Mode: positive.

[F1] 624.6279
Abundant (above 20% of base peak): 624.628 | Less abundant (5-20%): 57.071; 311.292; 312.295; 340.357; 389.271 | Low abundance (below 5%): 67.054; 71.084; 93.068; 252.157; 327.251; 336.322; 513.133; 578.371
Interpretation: Tentative composition C40H82NO3+. tR 10.2 min.

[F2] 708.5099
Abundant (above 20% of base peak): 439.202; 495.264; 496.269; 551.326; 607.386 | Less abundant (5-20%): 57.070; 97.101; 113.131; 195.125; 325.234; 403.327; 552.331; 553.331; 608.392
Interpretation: By mass alone: 97.101 C7H13+, 57.070 C4H9+. No confident formula. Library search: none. tR 10.2 min.

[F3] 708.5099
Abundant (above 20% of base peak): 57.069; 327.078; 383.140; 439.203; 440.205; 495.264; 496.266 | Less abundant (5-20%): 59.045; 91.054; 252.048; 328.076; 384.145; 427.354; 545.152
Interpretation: By mass alone: 91.054 C7H7+, 57.069 C4H9+. No confident formula. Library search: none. tR 10.2 min.

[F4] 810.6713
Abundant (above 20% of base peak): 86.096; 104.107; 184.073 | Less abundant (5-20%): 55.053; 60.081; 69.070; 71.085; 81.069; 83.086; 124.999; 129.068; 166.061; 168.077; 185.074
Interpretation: By mass alone: 104.107 C5H14NO+, 86.096 C5H12N+, 83.086 C6H11+, 81.069 C6H9+, 71.085 C5H11+, 69.070 C5H9+, 60.081 C3H10N+, 55.053 C4H7+. No confident formula. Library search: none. tR 10.2 min.

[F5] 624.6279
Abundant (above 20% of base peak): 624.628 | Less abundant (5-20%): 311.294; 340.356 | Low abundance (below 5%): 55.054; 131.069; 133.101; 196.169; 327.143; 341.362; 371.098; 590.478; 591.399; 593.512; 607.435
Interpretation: Tentative composition C40H82NO3+. (p = 0.84). tR 10.2 min.
Structure candidates for C40H81NO3 [M+H]+, most likely first: 0.22 2-[2-hydroxyethyl(octadecyl)amino]ethyl octadecanoate, CCCCCCCCCCCCCCCCCCN(CCO)CCOC(=O)CCCCCCCCCCCCCCCCC | 0.78 something else
Peak formulas, by exact mass: 624.628: C40H82NO3+ (precursor) | 340.356: C22H46NO+ | 311.294: C20H39O2+ | 196.169: C12H22NO+ | 133.101: C10H13+ | 131.069: C6H11O3+ | 55.054: C4H7+

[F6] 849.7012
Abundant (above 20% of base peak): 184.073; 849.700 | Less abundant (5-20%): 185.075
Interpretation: Tentatively the lipid PC 39:0 (C47H94NO8P, [M+NH4]+). (p = 0.69). tR 10.3 min.
Peak formulas, by exact mass: 849.700: C47H98N2O8P+ (precursor) | 184.073: C5H15NO4P+

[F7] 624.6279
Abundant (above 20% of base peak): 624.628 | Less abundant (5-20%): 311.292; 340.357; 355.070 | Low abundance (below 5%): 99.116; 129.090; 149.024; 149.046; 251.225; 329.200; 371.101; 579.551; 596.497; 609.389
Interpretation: Tentative composition C40H82NO3+. tR 10.3 min.

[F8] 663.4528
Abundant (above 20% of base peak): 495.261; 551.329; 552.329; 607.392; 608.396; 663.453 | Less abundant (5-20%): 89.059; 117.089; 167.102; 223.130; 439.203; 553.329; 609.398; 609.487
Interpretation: Ion C42H64O4P+, likely [M+H]+ of C42H63O4P; structure open. A better scan would help confirm this. (p = 0.90). tR 10.3 min.
Structure candidates for C42H63O4P [M+H]+, most likely first: 0.25 Tris(2,4-di-tert-butylphenyl)phosphate, CC(C)(C)c1ccc(OP(=O)(Oc2ccc(C(C)(C)C)cc2C(C)(C)C)Oc2ccc(C(C)(C)C)cc2C(C)(C)C)c(C(C)(C)C)c1 | 0.04 tris[2-(2,4,4-trimethylpentan-2-yl)phenyl] phosphate, CC(C)(C)CC(C)(C)c1ccccc1OP(=O)(Oc1ccccc1C(C)(C)CC(C)(C)C)Oc1ccccc1C(C)(C)CC(C)(C)C | 0.03 tris[4-(2,4,4-trimethylpentan-2-yl)phenyl] phosphate, CC(C)(C)CC(C)(C)c1ccc(OP(=O)(Oc2ccc(C(C)(C)CC(C)(C)C)cc2)Oc2ccc(C(C)(C)CC(C)(C)C)cc2)cc1 | 0.68 something else
Peak formulas, by exact mass: 663.453: C42H64O4P+ (precursor) | 608.396: C38H57O4P+• | 607.392: C38H56O4P+ (loss of C4H8) | 551.329: C34H48O4P+ (loss of C8H16) | 439.203: C26H32O4P+

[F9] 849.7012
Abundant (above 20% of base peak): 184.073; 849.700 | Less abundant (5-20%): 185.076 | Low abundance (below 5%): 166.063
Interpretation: Tentative composition C47H98N2O8P+. A better scan would help confirm this. (p = 0.90). tR 10.3 min.
Peak formulas, by exact mass: 849.700: C47H98N2O8P+ (precursor) | 184.073: C5H15NO4P+

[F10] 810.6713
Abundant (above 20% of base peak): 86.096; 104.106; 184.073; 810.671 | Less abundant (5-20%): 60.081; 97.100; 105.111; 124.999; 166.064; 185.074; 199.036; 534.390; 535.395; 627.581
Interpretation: By mass alone: 104.106 C5H14NO+, 86.096 C5H12N+, 60.081 C3H10N+. No confident formula. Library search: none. tR 10.3 min.

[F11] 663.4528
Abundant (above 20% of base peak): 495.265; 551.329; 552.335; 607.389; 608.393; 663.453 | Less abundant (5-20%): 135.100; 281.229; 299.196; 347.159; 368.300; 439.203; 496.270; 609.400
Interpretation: Likely Tris(2,4-di-tert-butylphenyl)phosphate, CC(C)(C)c1ccc(OP(=O)(Oc2ccc(C(C)(C)C)cc2C(C)(C)C)Oc2ccc(C(C)(C)C)cc2C(C)(C)C)c(C(C)(C)C)c1 (C42H63O4P, [M+H]+). (p = 0.86). tR 10.3 min.
Structure candidates for C42H63O4P [M+H]+, most likely first: 0.86 Tris(2,4-di-tert-butylphenyl)phosphate, CC(C)(C)c1ccc(OP(=O)(Oc2ccc(C(C)(C)C)cc2C(C)(C)C)Oc2ccc(C(C)(C)C)cc2C(C)(C)C)c(C(C)(C)C)c1 | 0.14 something else
Peak formulas, by exact mass: 663.453: C42H64O4P+ (precursor) | 607.389: C38H56O4P+ (loss of C4H8) | 551.329: C34H48O4P+ (loss of C8H16) | 495.265: C30H40O4P+ (loss of C12H24) | 439.203: C26H32O4P+

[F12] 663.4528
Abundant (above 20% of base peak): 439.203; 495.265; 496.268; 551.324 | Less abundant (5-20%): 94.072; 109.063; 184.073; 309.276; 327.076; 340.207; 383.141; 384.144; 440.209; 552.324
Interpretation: Likely Tris(2,4-di-tert-butylphenyl)phosphate, CC(C)(C)c1ccc(OP(=O)(Oc2ccc(C(C)(C)C)cc2C(C)(C)C)Oc2ccc(C(C)(C)C)cc2C(C)(C)C)c(C(C)(C)C)c1 (C42H63O4P, [M+H]+). (p = 0.79). tR 10.3 min.
Structure candidates for C42H63O4P [M+H]+, most likely first: 0.79 Tris(2,4-di-tert-butylphenyl)phosphate, CC(C)(C)c1ccc(OP(=O)(Oc2ccc(C(C)(C)C)cc2C(C)(C)C)Oc2ccc(C(C)(C)C)cc2C(C)(C)C)c(C(C)(C)C)c1 | 0.21 something else
Peak formulas, by exact mass: 551.324: C34H48O4P+ (loss of C8H16) | 495.265: C30H40O4P+ (loss of C12H24) | 439.203: C26H32O4P+ | 383.141: C22H24O4P+ | 327.076: C18H16O4P+

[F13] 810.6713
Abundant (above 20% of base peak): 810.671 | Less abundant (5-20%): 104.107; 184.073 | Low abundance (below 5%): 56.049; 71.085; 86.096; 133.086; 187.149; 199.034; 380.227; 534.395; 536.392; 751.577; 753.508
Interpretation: Tentatively the lipid PC O-40:2 (C48H94NO7P, [M+H-H2O]+). (p = 0.57). tR 10.3 min.
Peak formulas, by exact mass: 810.671: C48H93NO6P+ (precursor) | 187.149: C14H19+ | 184.073: C5H15NO4P+ | 104.107: C5H14NO+ | 86.096: C5H12N+ | 71.085: C5H11+ | 56.049: C3H6N+

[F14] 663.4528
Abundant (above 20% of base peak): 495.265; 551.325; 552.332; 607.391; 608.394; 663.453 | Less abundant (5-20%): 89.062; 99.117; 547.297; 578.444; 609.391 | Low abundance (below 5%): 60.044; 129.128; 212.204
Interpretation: Likely Tris(2,4-di-tert-butylphenyl)phosphate, CC(C)(C)c1ccc(OP(=O)(Oc2ccc(C(C)(C)C)cc2C(C)(C)C)Oc2ccc(C(C)(C)C)cc2C(C)(C)C)c(C(C)(C)C)c1 (C42H63O4P, [M+H]+). Likely class: Organic phosphoric acids and derivatives. (p = 0.86). tR 10.4 min.
Structure candidates for C42H63O4P [M+H]+, most likely first: 0.86 Tris(2,4-di-tert-butylphenyl)phosphate, CC(C)(C)c1ccc(OP(=O)(Oc2ccc(C(C)(C)C)cc2C(C)(C)C)Oc2ccc(C(C)(C)C)cc2C(C)(C)C)c(C(C)(C)C)c1 | 0.14 something else
Peak formulas, by exact mass: 663.453: C42H64O4P+ (precursor) | 607.391: C38H56O4P+ (loss of C4H8) | 551.325: C34H48O4P+ (loss of C8H16) | 495.265: C30H40O4P+ (loss of C12H24) | 129.128: C8H17O+ | 99.117: C7H15+

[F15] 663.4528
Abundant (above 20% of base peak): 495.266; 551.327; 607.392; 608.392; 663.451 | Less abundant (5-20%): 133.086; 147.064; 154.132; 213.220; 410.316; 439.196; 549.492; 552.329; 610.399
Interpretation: Likely Tris(2,4-di-tert-butylphenyl)phosphate, CC(C)(C)c1ccc(OP(=O)(Oc2ccc(C(C)(C)C)cc2C(C)(C)C)Oc2ccc(C(C)(C)C)cc2C(C)(C)C)c(C(C)(C)C)c1 (C42H63O4P, [M+H]+). (p = 0.86). tR 10.4 min.
Structure candidates for C42H63O4P [M+H]+, most likely first: 0.86 Tris(2,4-di-tert-butylphenyl)phosphate, CC(C)(C)c1ccc(OP(=O)(Oc2ccc(C(C)(C)C)cc2C(C)(C)C)Oc2ccc(C(C)(C)C)cc2C(C)(C)C)c(C(C)(C)C)c1 | 0.14 something else
Peak formulas, by exact mass: 663.451: C42H64O4P+ (precursor) | 607.392: C38H56O4P+ (loss of C4H8) | 551.327: C34H48O4P+ (loss of C8H16) | 495.266: C30H40O4P+ (loss of C12H24) | 213.220: C14H29O+

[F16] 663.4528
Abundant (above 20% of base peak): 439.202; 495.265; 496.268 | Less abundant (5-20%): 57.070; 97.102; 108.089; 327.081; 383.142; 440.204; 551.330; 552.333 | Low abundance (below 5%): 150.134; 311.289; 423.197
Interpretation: By mass alone: 57.070 C4H9+. No confident formula. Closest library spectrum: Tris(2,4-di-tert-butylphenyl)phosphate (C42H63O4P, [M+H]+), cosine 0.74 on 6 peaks; too weak to name it. tR 10.4 min.

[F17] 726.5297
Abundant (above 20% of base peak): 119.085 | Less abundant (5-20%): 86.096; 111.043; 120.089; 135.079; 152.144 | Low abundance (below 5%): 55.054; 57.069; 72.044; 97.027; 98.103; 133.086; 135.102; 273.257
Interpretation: By mass alone: 152.144 C10H18N+, 119.085 C9H11+, 86.096 C5H12N+. No confident formula. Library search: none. tR 10.4 min.

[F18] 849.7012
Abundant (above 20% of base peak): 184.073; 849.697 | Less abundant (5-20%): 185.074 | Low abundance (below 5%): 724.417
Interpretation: Likely the lipid PC 39:0 (C47H94NO8P, [M+NH4]+). (p = 0.71). tR 10.4 min.
Peak formulas, by exact mass: 849.697: C47H98N2O8P+ (precursor) | 184.073: C5H15NO4P+

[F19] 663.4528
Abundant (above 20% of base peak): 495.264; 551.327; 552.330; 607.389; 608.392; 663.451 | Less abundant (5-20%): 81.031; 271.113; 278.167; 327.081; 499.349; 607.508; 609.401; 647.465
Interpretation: Likely Tris(2,4-di-tert-butylphenyl)phosphate, CC(C)(C)c1ccc(OP(=O)(Oc2ccc(C(C)(C)C)cc2C(C)(C)C)Oc2ccc(C(C)(C)C)cc2C(C)(C)C)c(C(C)(C)C)c1 (C42H63O4P, [M+H]+). (p = 0.84). tR 10.4 min.
Structure candidates for C42H63O4P [M+H]+, most likely first: 0.84 Tris(2,4-di-tert-butylphenyl)phosphate, CC(C)(C)c1ccc(OP(=O)(Oc2ccc(C(C)(C)C)cc2C(C)(C)C)Oc2ccc(C(C)(C)C)cc2C(C)(C)C)c(C(C)(C)C)c1 | 0.16 something else
Peak formulas, by exact mass: 663.451: C42H64O4P+ (precursor) | 607.389: C38H56O4P+ (loss of C4H8) | 551.327: C34H48O4P+ (loss of C8H16) | 495.264: C30H40O4P+ (loss of C12H24) | 278.167: C20H22O+• | 271.113: C20H15O+

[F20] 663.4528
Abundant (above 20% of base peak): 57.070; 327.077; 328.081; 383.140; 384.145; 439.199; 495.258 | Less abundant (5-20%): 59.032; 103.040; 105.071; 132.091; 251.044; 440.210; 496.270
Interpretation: Tentatively Tris(2,4-di-tert-butylphenyl)phosphate, CC(C)(C)c1ccc(OP(=O)(Oc2ccc(C(C)(C)C)cc2C(C)(C)C)Oc2ccc(C(C)(C)C)cc2C(C)(C)C)c(C(C)(C)C)c1 (C42H63O4P, [M+H]+). A better scan would help confirm this. (p = 0.53). tR 10.4 min.
Structure candidates for C42H63O4P [M+H]+, most likely first: 0.53 Tris(2,4-di-tert-butylphenyl)phosphate, CC(C)(C)c1ccc(OP(=O)(Oc2ccc(C(C)(C)C)cc2C(C)(C)C)Oc2ccc(C(C)(C)C)cc2C(C)(C)C)c(C(C)(C)C)c1 | 0.47 something else
Peak formulas, by exact mass: 440.210: C26H33O4P+• | 383.140: C22H24O4P+ | 327.077: C18H16O4P+ | 57.070: C4H9+

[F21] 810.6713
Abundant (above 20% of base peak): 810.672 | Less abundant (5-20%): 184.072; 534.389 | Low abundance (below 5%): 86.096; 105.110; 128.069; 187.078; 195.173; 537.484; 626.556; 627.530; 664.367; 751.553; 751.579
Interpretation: By mass alone: 86.096 C5H12N+. No confident formula. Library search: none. tR 10.4 min.

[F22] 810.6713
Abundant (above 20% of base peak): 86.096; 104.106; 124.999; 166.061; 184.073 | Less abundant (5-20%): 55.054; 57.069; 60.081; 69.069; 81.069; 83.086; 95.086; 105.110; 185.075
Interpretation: By mass alone: 104.106 C5H14NO+, 95.086 C7H11+, 86.096 C5H12N+, 83.086 C6H11+, 69.069 C5H9+, 60.081 C3H10N+, 57.069 C4H9+, 55.054 C4H7+. No confident formula. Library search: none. tR 10.4 min.

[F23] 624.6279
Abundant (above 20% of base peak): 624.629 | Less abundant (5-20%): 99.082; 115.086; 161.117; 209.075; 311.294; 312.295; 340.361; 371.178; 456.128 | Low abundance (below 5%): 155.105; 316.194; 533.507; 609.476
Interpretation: Composition C40H82NO3+; not identified further. A better scan would help confirm this. tR 10.4 min.

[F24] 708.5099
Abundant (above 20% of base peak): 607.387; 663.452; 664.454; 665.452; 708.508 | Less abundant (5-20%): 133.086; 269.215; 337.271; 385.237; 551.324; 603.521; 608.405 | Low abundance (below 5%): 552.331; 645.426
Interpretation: Mass differences fit C2H7N to 663.452. By mass alone: 133.086 C6H13O3+. No confident formula. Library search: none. tR 10.5 min.

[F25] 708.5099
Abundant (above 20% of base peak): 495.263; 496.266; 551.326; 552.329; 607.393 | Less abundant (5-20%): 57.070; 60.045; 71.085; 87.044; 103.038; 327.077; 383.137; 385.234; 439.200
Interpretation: By mass alone: 103.038 C4H7O3+, 87.044 C4H7O2+, 71.085 C5H11+, 60.045 C2H6NO+, 57.070 C4H9+. No confident formula. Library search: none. tR 10.5 min.

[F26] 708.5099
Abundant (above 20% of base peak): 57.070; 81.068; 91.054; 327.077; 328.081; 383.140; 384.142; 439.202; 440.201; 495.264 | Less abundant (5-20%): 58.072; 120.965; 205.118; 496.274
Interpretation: Tentative composition C44H71NO4P+. (p = 0.52). tR 10.5 min.
Peak formulas, by exact mass: 496.274: C30H41O4P+• | 495.264: C30H40O4P+ | 439.202: C26H32O4P+ | 383.140: C22H24O4P+ | 327.077: C18H16O4P+ | 91.054: C7H7+ | 57.070: C4H9+

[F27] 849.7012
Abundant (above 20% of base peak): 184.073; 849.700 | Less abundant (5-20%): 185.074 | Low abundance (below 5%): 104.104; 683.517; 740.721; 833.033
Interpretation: Composition C47H98N2O8P+; not identified further. A better scan would help confirm this. (p = 0.96). tR 10.5 min.
Peak formulas, by exact mass: 849.700: C47H98N2O8P+ (precursor) | 184.073: C5H15NO4P+

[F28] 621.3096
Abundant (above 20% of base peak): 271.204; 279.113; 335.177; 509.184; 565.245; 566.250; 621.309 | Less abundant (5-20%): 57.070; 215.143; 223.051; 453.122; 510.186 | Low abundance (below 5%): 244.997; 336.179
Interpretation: Tentative composition C33H51O7P2+. A better scan would help confirm this. (p = 0.85). tR 10.5 min.
Structure candidates for C33H50O7P2 [M+H]+, most likely first: 0.12 CC(C)(C)c1ccc(OP2OCC3(CO2)COP(=O)(Oc2ccc(C(C)(C)C)cc2C(C)(C)C)OC3)c(C(C)(C)C)c1 | 0.03 CC(C)(C)c1ccc(OP2OCC3(CO2)COP(Oc2ccc(C(C)(C)C)cc2C(C)(C)CO)OC3)c(C(C)(C)C)c1 (in silico) | 0.85 something else
Peak formulas, by exact mass: 621.309: C33H51O7P2+ (precursor) | 565.245: C29H43O7P2+ (loss of C4H8) | 509.184: C25H35O7P2+ (loss of C8H16) | 453.122: C21H27O7P2+ (loss of C12H24) | 271.204: C19H27O+ | 244.997: C5H11O7P2+ | 215.143: C15H19O+ | 57.070: C4H9+

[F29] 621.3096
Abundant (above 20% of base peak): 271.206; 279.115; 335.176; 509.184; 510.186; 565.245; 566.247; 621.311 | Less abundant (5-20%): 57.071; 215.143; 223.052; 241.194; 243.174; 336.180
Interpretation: Ion C33H51O7P2+, likely [M+H]+ of C33H50O7P2; structure open. (p = 0.88). tR 10.5 min.
Structure candidates for C33H50O7P2 [M+H]+, most likely first: 0.30 CC(C)(C)c1ccc(OP2OCC3(CO2)COP(=O)(Oc2ccc(C(C)(C)C)cc2C(C)(C)C)OC3)c(C(C)(C)C)c1 | 0.04 CC(C)(C)c1ccc(OP2(=O)OCC3(CO2)COP(=O)(c2ccc(C(C)(C)C)cc2C(C)(C)C)OC3)c(C(C)(C)C)c1 (in silico) | 0.66 something else
Peak formulas, by exact mass: 621.311: C33H51O7P2+ (precursor) | 565.245: C29H43O7P2+ (loss of C4H8) | 509.184: C25H35O7P2+ (loss of C8H16) | 271.206: C19H27O+ | 243.174: C17H23O+ | 241.194: C18H25+ | 223.052: C11H12O3P+ | 215.143: C15H19O+ | 57.071: C4H9+

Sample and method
Organism: Tolypocladium inflatum
Mass spectrometer: 6545 Q-TOF LC/MS
Preparation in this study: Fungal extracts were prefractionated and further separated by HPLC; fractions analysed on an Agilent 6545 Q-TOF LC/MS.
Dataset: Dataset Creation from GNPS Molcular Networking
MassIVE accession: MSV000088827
